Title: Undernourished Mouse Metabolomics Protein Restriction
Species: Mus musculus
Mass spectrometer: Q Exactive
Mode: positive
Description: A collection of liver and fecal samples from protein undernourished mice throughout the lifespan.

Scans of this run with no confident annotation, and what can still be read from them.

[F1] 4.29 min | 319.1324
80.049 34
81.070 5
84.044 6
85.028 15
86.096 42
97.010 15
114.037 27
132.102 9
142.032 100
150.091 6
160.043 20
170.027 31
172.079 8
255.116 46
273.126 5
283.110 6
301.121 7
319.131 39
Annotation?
Precursor loses CH2O2 + H2O to 255.116. Ranked ion formulas (unconfirmed): C13H23N2O5S+ 0.83. If right, neutral C13H22N2O5S, [M+H]+. Under C13H23N2O5S+: assigned ions: 301.121 C13H21N2O4S+, 283.110 C13H19N2O3S+, 273.126 C12H21N2O3S+, 255.116 C12H19N2O2S+, 172.079 C8H14NOS+, 170.027 C7H8NO2S+, 160.043 C6H10NO2S+, 150.091 C9H12NO+, 142.032 C6H8NOS+, 132.102 C6H14NO2+, 114.037 C5H8NS+, 97.010 C5H5S+, 86.096 C5H12N+, 85.028 C4H5O2+, 84.044 C4H6NO+, 81.070 C6H9+, 80.049 C5H6N+. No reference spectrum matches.

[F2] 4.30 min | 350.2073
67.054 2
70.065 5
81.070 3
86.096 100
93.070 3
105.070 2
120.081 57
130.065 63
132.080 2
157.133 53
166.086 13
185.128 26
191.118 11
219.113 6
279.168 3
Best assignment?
Tentatively Ile-Ala-Phe, CCC(C)C(N)C(=O)NC(C)C(=O)NC(Cc1ccccc1)C(=O)O or a related isomer (C18H27N3O4, [M+H]+). Likely class: Polypeptides.
Ranked candidates for C18H27N3O4 [M+H]+: Ile-Ala-Phe, CCC(C)C(N)C(=O)NC(C)C(=O)NC(Cc1ccccc1)C(=O)O: 69%; Leu-Ala-Phe, CC(C)CC(N)C(=O)NC(C)C(=O)NC(Cc1ccccc1)C(=O)O: 6%; other: 25%
Fragment ions: 219.113 = C12H15N2O2+; 191.118 = C11H15N2O+; 185.128 = C9H17N2O2+; 166.086 = C9H12NO2+; 157.133 = C8H17N2O+; 130.065 = C9H8N+; 120.081 = C8H10N+; 86.096 = C5H12N+; 70.065 = C4H8N+

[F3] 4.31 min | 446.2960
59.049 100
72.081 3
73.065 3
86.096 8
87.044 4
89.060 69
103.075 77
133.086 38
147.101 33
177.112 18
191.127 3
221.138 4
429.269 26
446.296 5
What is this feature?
Likely nonaethylene glycol monomethyl ether, COCCOCCOCCOCCOCCOCCOCCOCCOCCO (C19H40O10, [M+NH4]+). Likely class: Organooxygen compounds.
Ranked candidates for C19H40O10 [M+NH4]+: nonaethylene glycol monomethyl ether, COCCOCCOCCOCCOCCOCCOCCOCCOCCO: 74%; other: 26%
Fragment ions: 446.296 = precursor; 429.269 = C19H41O10+; 221.138 = C10H21O5+; 177.112 = C8H17O4+; 147.101 = C7H15O3+ (*CCOCCOCCOC); 133.086 = C6H13O3+; 103.075 = C5H11O2+ (*CCOCCOC); 89.060 = C4H9O2+; 87.044 = C4H7O2+; 59.049 = C3H7O+

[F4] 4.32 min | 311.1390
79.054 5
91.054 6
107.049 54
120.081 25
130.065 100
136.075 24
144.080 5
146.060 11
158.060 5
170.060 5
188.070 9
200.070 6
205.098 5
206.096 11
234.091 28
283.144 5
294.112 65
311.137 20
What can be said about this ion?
Tentatively O=C(O)C(Cc1c[nH]c2ccccc12)NCc1ccc(O)cc1 or a related isomer (C18H18N2O3, [M+H]+).
Ranked candidates for C18H18N2O3 [M+H]+: O=C(O)C(Cc1c[nH]c2ccccc12)NCc1ccc(O)cc1: 28%; O=C(O)C(Cc1c[nH]c2ccccc12)NCC=Cc1ccco1: 5%; O=C(O)C(Cc1c[nH]c2ccccc12)NCc1ccccc1O: 4%; other: 63%
Fragment ions: 311.137 = precursor; 294.112 = C18H16NO3+; 283.144 = C17H19N2O2+; 234.091 = C16H12NO+; 206.096 = C15H12N+; 205.098 = C11H13N2O2+; 200.070 = C12H10NO2+; 188.070 = C11H10NO2+; 170.060 = C11H8NO+; 158.060 = C10H8NO+; 146.060 = C9H8NO+; 144.080 = C10H10N+; 136.075 = C8H10NO+; 130.065 = C9H8N+; 120.081 = C8H10N+; 107.049 = C7H7O+; 91.054 = C7H7+; 79.054 = C6H7+

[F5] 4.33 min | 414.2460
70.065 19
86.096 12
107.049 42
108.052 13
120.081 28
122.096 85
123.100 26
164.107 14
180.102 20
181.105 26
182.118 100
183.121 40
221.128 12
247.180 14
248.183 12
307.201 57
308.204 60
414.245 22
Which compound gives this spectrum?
Low-mass fragments fit 164.107 C10H14NO+, 122.096 C8H12N+, 120.081 C8H10N+, 107.049 C7H7O+, 86.096 C5H12N+, 70.065 C4H8N+. Formula: undetermined. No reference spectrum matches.

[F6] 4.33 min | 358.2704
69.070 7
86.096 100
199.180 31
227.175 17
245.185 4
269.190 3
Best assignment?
C18H36N3O4+; most likely C18H35N3O4 as [M+H]+. No structure assigned.
Ranked candidates for C18H35N3O4 [M+H]+: Leu-leu-leu, CC(C)CC(N)C(=O)NC(CC(C)C)C(=O)NC(CC(C)C)C(=O)O: 15%; Ile-Ile-Ile, CCC(C)C(N)C(=O)NC(C(=O)NC(C(=O)O)C(C)CC)C(C)CC: 4%; other: 81%
Fragment ions: 227.175 = C12H23N2O2+; 199.180 = C11H23N2O+; 86.096 = C5H12N+; 69.070 = C5H9+

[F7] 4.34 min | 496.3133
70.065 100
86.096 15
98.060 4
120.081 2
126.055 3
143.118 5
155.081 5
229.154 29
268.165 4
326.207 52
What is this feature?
Tentative composition C24H42N5O6+. This ion alone may not settle the call.
Fragment ions: 326.207 = C16H28N3O4+; 268.165 = C13H22N3O3+; 229.154 = C11H21N2O3+; 155.081 = C7H11N2O2+; 143.118 = C7H15N2O+; 86.096 = C5H12N+; 70.065 = C4H8N+

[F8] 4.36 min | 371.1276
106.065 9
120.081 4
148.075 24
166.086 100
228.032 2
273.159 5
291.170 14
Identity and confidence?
Tentative composition C16H23N2O6S+. This ion alone may not settle the call.
Fragment ions: 291.170 = C16H23N2O3+; 273.159 = C16H21N2O2+; 166.086 = C9H12NO2+; 148.075 = C9H10NO+; 120.081 = C8H10N+; 106.065 = C7H8N+

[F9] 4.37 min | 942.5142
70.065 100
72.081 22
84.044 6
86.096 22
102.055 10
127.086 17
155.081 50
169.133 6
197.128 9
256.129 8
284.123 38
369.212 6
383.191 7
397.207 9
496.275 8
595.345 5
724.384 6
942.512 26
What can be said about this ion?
Tentative composition C42H72N9O15+.
Fragment ions: 942.512 = precursor; 284.123 = C12H18N3O5+; 256.129 = C11H18N3O4+; 197.128 = C10H17N2O2+; 169.133 = C9H17N2O+; 155.081 = C7H11N2O2+; 127.086 = C6H11N2O+; 102.055 = C4H8NO2+; 86.096 = C5H12N+; 84.044 = C4H6NO+; 72.081 = C4H10N+; 70.065 = C4H8N+

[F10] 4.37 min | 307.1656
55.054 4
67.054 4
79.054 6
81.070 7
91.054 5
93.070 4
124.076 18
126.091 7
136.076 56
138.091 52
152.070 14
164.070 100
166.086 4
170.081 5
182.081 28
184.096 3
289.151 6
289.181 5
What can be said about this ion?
Tentative composition C16H23N2O4+.
Fragment ions: 182.081 = C9H12NO3+; 170.081 = C8H12NO3+; 164.070 = C9H10NO2+; 152.070 = C8H10NO2+; 138.091 = C8H12NO+; 136.076 = C8H10NO+; 126.091 = C7H12NO+; 124.076 = C7H10NO+; 91.054 = C7H7+; 81.070 = C6H9+; 79.054 = C6H7+; 67.054 = C5H7+; 55.054 = C4H7+

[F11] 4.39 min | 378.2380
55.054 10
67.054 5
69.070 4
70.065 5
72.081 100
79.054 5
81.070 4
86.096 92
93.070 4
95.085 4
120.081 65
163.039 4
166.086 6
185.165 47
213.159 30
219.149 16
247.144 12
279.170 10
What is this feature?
Tentatively Val-Phe-Ile, CCC(C)C(NC(=O)C(Cc1ccccc1)NC(=O)C(N)C(C)C)C(=O)O or a related isomer (C20H31N3O4, [M+H]+). Likely class: Polypeptides.
Fragment ions: 279.170 = C15H23N2O3+; 247.144 = C14H19N2O2+; 219.149 = C13H19N2O+; 213.159 = C11H21N2O2+; 185.165 = C10H21N2O+; 166.086 = C9H12NO2+; 120.081 = C8H10N+; 95.085 = C7H11+; 93.070 = C7H9+; 86.096 = C5H12N+; 81.070 = C6H9+; 79.054 = C6H7+; 72.081 = C4H10N+; 70.065 = C4H8N+; 69.070 = C5H9+; 67.054 = C5H7+; 55.054 = C4H7+

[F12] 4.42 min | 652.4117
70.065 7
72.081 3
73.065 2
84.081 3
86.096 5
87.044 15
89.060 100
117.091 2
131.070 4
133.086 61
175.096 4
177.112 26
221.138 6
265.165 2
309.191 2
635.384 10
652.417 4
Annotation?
Tentative composition C28H62NO15+.
Fragment ions: 652.417 = precursor; 635.384 = C28H59O15+; 221.138 = C10H21O5+; 177.112 = C8H17O4+; 133.086 = C6H13O3+; 89.060 = C4H9O2+; 87.044 = C4H7O2+

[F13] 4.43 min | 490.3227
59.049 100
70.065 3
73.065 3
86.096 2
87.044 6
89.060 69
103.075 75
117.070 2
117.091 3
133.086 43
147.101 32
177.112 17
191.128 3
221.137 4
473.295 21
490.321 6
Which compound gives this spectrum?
Likely COCCOCCOCCOCCOCCOCCOCCOCCOCCOCCO (C21H44O11, [M+NH4]+). Likely class: Organooxygen compounds.
Ranked candidates for C21H44O11 [M+NH4]+: COCCOCCOCCOCCOCCOCCOCCOCCOCCOCCO: 73%; other: 27%
Fragment ions: 490.321 = precursor; 473.295 = C21H45O11+; 221.137 = C10H21O5+; 177.112 = C8H17O4+; 147.101 = C7H15O3+ (*CCOCCOCCOC); 133.086 = C6H13O3+; 103.075 = C5H11O2+ (*CCOCCOC); 89.060 = C4H9O2+; 87.044 = C4H7O2+; 59.049 = C3H7O+

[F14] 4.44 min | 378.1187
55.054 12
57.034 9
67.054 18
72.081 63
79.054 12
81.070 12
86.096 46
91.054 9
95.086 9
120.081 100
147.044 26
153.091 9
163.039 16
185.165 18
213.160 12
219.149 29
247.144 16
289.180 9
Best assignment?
Tentative composition C18H20NO8+. This scan alone may not settle the call.
Fragment ions: 163.039 = C9H7O3+; 153.091 = C9H13O2+; 147.044 = C9H7O2+; 95.086 = C7H11+; 91.054 = C7H7+; 81.070 = C6H9+; 79.054 = C6H7+; 67.054 = C5H7+; 57.034 = C3H5O+; 55.054 = C4H7+

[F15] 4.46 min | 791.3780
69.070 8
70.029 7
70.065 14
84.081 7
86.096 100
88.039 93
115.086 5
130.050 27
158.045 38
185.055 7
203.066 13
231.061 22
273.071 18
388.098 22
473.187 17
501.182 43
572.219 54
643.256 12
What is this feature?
Tentative composition C32H55N8O15+.
Fragment ions: 643.256 = C26H39N6O13+; 572.219 = C23H34N5O12+; 273.071 = C10H13N2O7+; 231.061 = C8H11N2O6+; 203.066 = C7H11N2O5+; 185.055 = C7H9N2O4+; 158.045 = C6H8NO4+; 130.050 = C5H8NO3+; 115.086 = C5H11N2O+; 88.039 = C3H6NO2+; 86.096 = C5H12N+; 84.081 = C5H10N+; 70.065 = C4H8N+; 70.029 = C3H4NO+; 69.070 = C5H9+

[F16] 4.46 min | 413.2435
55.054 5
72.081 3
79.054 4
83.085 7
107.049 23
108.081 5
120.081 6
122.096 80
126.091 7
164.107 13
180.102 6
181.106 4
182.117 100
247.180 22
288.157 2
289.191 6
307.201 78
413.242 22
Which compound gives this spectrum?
Tentative composition C24H33N2O4+.
Fragment ions: 413.242 = precursor; 307.201 = C17H27N2O3+; 289.191 = C17H25N2O2+; 247.180 = C15H23N2O+; 182.117 = C10H16NO2+; 180.102 = C10H14NO2+; 164.107 = C10H14NO+; 126.091 = C7H12NO+; 122.096 = C8H12N+; 120.081 = C8H10N+; 108.081 = C7H10N+; 107.049 = C7H7O+; 83.085 = C6H11+; 55.054 = C4H7+

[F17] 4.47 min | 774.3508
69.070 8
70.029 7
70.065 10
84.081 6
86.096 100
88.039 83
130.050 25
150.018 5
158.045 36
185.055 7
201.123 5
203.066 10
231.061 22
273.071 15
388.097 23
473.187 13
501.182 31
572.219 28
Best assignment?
C32H52N7O15+; most likely C32H51N7O15 as [M+H]+. No structure assigned.
Fragment ions: 572.219 = C23H34N5O12+; 273.071 = C10H13N2O7+; 231.061 = C8H11N2O6+; 203.066 = C7H11N2O5+; 201.123 = C9H17N2O3+; 185.055 = C7H9N2O4+; 158.045 = C6H8NO4+; 150.018 = C7H4NO3+; 130.050 = C5H8NO3+; 88.039 = C3H6NO2+; 86.096 = C5H12N+; 84.081 = C5H10N+; 70.065 = C4H8N+; 70.029 = C3H4NO+; 69.070 = C5H9+

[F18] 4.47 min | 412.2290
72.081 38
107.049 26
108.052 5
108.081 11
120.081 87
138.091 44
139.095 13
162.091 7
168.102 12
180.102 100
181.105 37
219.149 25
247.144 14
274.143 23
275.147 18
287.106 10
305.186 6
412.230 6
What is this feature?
Low-mass fragments fit 138.091 C8H12NO+, 120.081 C8H10N+, 108.081 C7H10N+, 107.049 C7H7O+, 72.081 C4H10N+. Ranked ion formulas (unconfirmed): C16H34N3O9+ 0.11. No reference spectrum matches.

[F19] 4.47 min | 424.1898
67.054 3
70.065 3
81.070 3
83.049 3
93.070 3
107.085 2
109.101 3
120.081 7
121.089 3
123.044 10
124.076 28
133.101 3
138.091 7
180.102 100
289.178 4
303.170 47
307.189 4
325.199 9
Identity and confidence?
Ranked ion formulas (unconfirmed): C20H30N3O5S+ 0.51. If right, neutral C20H29N3O5S, [M+H]+. Under C20H30N3O5S+: assigned ions: 303.170 C17H23N2O3+, 180.102 C10H14NO2+, 138.091 C8H12NO+, 124.076 C7H10NO+, 123.044 C7H7O2+, 120.081 C8H10N+. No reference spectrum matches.

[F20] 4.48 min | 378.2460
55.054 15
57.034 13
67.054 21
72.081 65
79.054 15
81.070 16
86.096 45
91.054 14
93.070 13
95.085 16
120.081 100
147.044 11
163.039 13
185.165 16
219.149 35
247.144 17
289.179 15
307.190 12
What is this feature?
Low-mass fragments fit 120.081 C8H10N+, 95.085 C7H11+, 93.070 C7H9+, 91.054 C7H7+, 86.096 C5H12N+, 81.070 C6H9+, 79.054 C6H7+, 72.081 C4H10N+, 67.054 C5H7+, 57.034 C3H5O+, 55.054 C4H7+. Ranked ion formulas (unconfirmed): C22H36NO2S+ 0.14. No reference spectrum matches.

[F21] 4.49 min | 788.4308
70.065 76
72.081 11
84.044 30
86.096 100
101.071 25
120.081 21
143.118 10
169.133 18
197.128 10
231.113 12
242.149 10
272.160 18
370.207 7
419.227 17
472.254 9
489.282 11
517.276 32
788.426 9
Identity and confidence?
C37H58N9O10+; most likely C37H57N9O10 as [M+H]+. No structure assigned. Likely class: Polypeptides.
Fragment ions: 788.426 = precursor; 272.160 = C12H22N3O4+; 242.149 = C11H20N3O3+; 231.113 = C13H15N2O2+; 197.128 = C10H17N2O2+; 169.133 = C9H17N2O+; 143.118 = C7H15N2O+; 120.081 = C8H10N+; 101.071 = C4H9N2O+; 86.096 = C5H12N+; 84.044 = C4H6NO+; 72.081 = C4H10N+; 70.065 = C4H8N+

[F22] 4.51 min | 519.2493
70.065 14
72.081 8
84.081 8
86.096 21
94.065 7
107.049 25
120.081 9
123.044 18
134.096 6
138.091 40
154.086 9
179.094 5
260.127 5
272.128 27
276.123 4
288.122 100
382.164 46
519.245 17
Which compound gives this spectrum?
Tentative composition C30H35N2O6+.
Fragment ions: 519.245 = precursor; 382.164 = C22H24NO5+; 288.122 = C16H18NO4+; 276.123 = C15H18NO4+; 272.128 = C16H18NO3+; 260.127 = C15H18NO3+; 154.086 = C8H12NO2+; 138.091 = C8H12NO+; 134.096 = C9H12N+; 123.044 = C7H7O2+; 120.081 = C8H10N+; 107.049 = C7H7O+; 94.065 = C6H8N+; 86.096 = C5H12N+; 84.081 = C5H10N+; 72.081 = C4H10N+; 70.065 = C4H8N+

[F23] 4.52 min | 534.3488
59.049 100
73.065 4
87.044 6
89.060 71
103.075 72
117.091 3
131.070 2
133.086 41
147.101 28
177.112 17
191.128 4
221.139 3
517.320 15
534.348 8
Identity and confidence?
Likely COCCOCCOCCOCCOCCOCCOCCOCCOCCOCCOCCO (C23H48O12, [M+NH4]+). Likely class: Organooxygen compounds.
Ranked candidates for C23H48O12 [M+NH4]+: COCCOCCOCCOCCOCCOCCOCCOCCOCCOCCOCCO: 72%; other: 28%
Fragment ions: 534.348 = precursor; 517.320 = C23H49O12+; 177.112 = C8H17O4+; 147.101 = C7H15O3+ (*CCOCCOCCOC); 133.086 = C6H13O3+; 103.075 = C5H11O2+ (*CCOCCOC); 89.060 = C4H9O2+; 87.044 = C4H7O2+; 59.049 = C3H7O+

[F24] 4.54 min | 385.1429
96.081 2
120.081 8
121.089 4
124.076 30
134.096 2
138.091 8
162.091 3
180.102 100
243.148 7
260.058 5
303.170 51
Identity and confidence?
Ranked ion formulas (unconfirmed): C17H25N2O6S+ 0.75. If right, neutral C17H24N2O6S, [M+H]+. Under C17H25N2O6S+: peaks explained: 303.170 C17H23N2O3+, 260.058 C10H14NO5S+, 243.148 C15H19N2O+, 180.102 C10H14NO2+, 138.091 C8H12NO+, 124.076 C7H10NO+, 120.081 C8H10N+. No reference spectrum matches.

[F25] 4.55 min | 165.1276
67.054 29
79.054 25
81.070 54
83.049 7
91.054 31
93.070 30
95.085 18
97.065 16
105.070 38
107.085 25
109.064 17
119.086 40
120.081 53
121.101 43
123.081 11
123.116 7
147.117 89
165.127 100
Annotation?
Precursor loses H2O to 147.117, C2H6O to 119.086, C4H8 to 109.064, C5H8 to 97.065. Low-mass fragments fit 147.117 C11H15+, 123.116 C9H15+, 123.081 C8H11O+, 121.101 C9H13+, 120.081 C8H10N+, 119.086 C9H11+, 107.085 C8H11+, 105.070 C8H9+, 97.065 C6H9O+, 95.085 C7H11+, 93.070 C7H9+, 91.054 C7H7+, 83.049 C5H7O+, 81.070 C6H9+, 79.054 C6H7+, 67.054 C5H7+. Formula: undetermined. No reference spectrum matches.
